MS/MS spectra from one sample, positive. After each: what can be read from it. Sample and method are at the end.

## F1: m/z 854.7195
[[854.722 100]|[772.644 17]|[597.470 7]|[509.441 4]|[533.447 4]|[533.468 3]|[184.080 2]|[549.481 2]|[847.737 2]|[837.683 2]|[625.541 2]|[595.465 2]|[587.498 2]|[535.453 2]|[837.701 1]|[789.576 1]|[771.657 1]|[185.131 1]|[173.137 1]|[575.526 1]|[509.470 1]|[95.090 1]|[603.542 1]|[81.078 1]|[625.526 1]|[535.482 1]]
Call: Best ion formula, uncertain: C54H96NO6+. tR 588 s.
Peak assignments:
- 509.470 = C36H61O+
- 533.447 = C33H59NO4+•
- 535.453 = C37H59O2+
- 575.526 = C34H71O6+
- 625.541 = C38H73O6+
- 772.644 = C48H86NO6+
- 837.701 = C54H93O6+
- 854.722 = C54H96NO6+ precursor

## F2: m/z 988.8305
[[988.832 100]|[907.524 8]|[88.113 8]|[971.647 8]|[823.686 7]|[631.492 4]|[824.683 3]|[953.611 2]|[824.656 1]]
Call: Best ion formula, uncertain: C64H110NO6+. A better scan would help confirm this. tR 592 s.

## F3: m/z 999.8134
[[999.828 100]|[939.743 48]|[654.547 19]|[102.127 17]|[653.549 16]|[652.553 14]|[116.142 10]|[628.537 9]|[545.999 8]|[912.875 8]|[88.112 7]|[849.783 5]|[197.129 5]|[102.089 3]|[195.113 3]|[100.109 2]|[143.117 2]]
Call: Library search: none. Formula: undetermined. By mass alone: 102.127 C6H16N+, 88.112 C5H14N+. tR 620 s.

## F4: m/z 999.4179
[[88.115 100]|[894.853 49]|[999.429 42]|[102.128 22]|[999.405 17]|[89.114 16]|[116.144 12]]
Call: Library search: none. Formula: undetermined. By mass alone: 116.144 C7H18N+, 102.128 C6H16N+. tR 630 s.

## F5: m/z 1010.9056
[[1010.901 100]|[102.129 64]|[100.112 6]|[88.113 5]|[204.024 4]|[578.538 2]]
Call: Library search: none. Formula: undetermined. By mass alone: 100.112 C6H14N+, 88.113 C5H14N+. tR 632 s.

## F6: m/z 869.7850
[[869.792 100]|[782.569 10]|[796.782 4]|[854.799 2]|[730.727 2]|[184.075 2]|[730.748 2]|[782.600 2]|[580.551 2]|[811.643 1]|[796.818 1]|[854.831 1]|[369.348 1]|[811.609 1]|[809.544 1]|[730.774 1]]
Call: Best ion formula, uncertain: C55H106NaO5+. This ion alone may not settle the call. tR 672 s.

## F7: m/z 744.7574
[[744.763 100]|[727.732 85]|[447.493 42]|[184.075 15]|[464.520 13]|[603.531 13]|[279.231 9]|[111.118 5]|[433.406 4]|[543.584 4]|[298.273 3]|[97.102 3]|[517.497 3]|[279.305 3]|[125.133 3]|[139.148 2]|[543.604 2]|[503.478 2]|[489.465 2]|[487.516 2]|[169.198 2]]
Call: Likely formula C50H94O2 ([M+NH4]+, ion C50H98NO2+). tR 682 s.
Peak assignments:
- 279.231 = C18H31O2+
- 433.406 = C29H53O2+
- 447.493 = C32H63+
- 464.520 = C32H66N+
- 543.584 = C39H75+
- 727.732 = C50H95O2+
- 744.763 = C50H98NO2+ precursor
Candidates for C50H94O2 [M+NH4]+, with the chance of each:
- 28% dotriacontyl (9Z,12Z,15Z)-octadeca-9,12,15-trienoate, CCC=CCC=CCC=CCCCCCCCC(=O)OCCCCCCCCCCCCCCCCCCCCCCCCCCCCCCCC
- 8% CCC=CCC=CCC=CCCCCCCCC(=O)OCCCCCCCCCCCCCCCCCCCCCCCCCCCCC(C)CC
- 7% CCC=CCC=CCC=CCCCCCCCC(=O)OCCCCCCCCCCCCCCCCCCCCCCCCCCCCCC(C)C
- 57% not listed

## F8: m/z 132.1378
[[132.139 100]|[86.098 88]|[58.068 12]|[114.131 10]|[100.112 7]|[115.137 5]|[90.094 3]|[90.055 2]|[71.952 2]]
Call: Best ion formula, uncertain: C7H18NO+. The call may need more than this one scan. tR 694 s.

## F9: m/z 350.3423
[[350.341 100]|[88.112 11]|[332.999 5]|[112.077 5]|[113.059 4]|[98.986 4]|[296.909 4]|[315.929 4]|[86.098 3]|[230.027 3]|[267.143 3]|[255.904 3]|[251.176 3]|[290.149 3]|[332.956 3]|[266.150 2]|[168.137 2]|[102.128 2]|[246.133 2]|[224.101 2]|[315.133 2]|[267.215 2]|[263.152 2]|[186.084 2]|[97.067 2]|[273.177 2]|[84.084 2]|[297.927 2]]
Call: Best ion formula, uncertain: C23H44NO+. The call may need more than this one scan. tR 700 s.

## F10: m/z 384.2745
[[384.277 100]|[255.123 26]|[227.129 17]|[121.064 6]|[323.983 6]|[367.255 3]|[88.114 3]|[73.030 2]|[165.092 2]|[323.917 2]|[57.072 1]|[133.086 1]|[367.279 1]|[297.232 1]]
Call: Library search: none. Ranked ion formulas (unconfirmed): C21H38NO5+, score 0.53. Assuming C21H38NO5+: fragment formulas: 255.123 C13H19O5+, 227.129 C12H19O4+, 165.092 C10H13O2+, 121.064 C8H9O+. tR 742 s.

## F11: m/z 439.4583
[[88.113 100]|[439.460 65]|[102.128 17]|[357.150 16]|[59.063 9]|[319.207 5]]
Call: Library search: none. Formula: undetermined. By mass alone: 102.128 C6H16N+, 88.113 C5H14N+. tR 793 s.

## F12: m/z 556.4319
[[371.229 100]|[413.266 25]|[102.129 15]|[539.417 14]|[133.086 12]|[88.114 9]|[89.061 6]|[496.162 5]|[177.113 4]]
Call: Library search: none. Formula: undetermined. By mass alone: 133.086 C6H13O3+, 102.129 C6H16N+, 89.061 C4H9O2+. tR 801 s.

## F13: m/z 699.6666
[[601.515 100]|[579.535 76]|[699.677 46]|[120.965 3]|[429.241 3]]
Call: Likely inorganic or metal-containing ion. tR 807 s.

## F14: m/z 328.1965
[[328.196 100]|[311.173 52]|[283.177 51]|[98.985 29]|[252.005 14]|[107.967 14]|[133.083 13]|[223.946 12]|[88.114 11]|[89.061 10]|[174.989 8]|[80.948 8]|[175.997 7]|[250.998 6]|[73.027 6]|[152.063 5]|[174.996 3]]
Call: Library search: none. Formula: undetermined. Losses from the precursor: CH3NO to 283.177. By mass alone: 89.061 C4H9O2+. Commonly read as 89.061 (polyethylene glycol unit), though other structures fit. tR 823 s.

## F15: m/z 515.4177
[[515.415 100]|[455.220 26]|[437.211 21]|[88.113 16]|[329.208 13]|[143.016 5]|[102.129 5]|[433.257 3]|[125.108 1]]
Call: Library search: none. Formula: undetermined. By mass alone: 102.129 C6H16N+, 88.113 C5H14N+. tR 827 s.

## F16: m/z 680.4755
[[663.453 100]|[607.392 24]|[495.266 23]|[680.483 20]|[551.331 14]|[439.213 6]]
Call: [M+NH4]+ of C42H63O4P, probably Tris(2,4-di-tert-butylphenyl)phosphate, CC(C)(C)c1ccc(OP(=O)(Oc2ccc(C(C)(C)C)cc2C(C)(C)C)Oc2ccc(C(C)(C)C)cc2C(C)(C)C)c(C(C)(C)C)c1. tR 932 s.
Peak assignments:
- 495.266 = C30H40O4P+
- 551.331 = C34H48O4P+
- 607.392 = C38H56O4P+
- 663.453 = C42H64O4P+
- 680.483 = C42H67NO4P+ precursor
Candidates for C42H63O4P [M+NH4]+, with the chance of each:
- 73% Tris(2,4-di-tert-butylphenyl)phosphate, CC(C)(C)c1ccc(OP(=O)(Oc2ccc(C(C)(C)C)cc2C(C)(C)C)Oc2ccc(C(C)(C)C)cc2C(C)(C)C)c(C(C)(C)C)c1
- 4% tris(3,5-ditert-butylphenyl) phosphate, CC(C)(C)c1cc(OP(=O)(Oc2cc(C(C)(C)C)cc(C(C)(C)C)c2)Oc2cc(C(C)(C)C)cc(C(C)(C)C)c2)cc(C(C)(C)C)c1
- 23% not listed

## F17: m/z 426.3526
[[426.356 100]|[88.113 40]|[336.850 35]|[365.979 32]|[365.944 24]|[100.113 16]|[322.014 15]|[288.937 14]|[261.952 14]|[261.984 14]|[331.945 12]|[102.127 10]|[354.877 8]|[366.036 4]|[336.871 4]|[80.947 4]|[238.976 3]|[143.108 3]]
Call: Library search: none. Formula: undetermined. By mass alone: 143.108 C8H15O2+, 102.127 C6H16N+, 100.113 C6H14N+, 88.113 C5H14N+. tR 986 s.

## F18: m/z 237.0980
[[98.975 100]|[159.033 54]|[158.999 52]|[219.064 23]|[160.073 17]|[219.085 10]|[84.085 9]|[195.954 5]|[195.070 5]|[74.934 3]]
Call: Likely calcium adduct ion: CaC6H19N3O4+. tR 1010 s.

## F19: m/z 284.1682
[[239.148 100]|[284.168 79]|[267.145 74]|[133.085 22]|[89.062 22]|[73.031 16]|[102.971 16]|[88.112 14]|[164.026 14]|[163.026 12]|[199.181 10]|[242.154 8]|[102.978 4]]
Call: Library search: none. Ranked ion formulas (unconfirmed): C11H26NO7+, score 0.63. Assuming C11H26NO7+: peaks explained: 267.145 C11H23O7+, 239.148 C10H23O6+, 133.085 C6H13O3+. Losses from the precursor: CH3NO to 239.148. tR 1080 s.

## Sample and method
Method: QTOF positive mode
Run type: pooled QC
Study: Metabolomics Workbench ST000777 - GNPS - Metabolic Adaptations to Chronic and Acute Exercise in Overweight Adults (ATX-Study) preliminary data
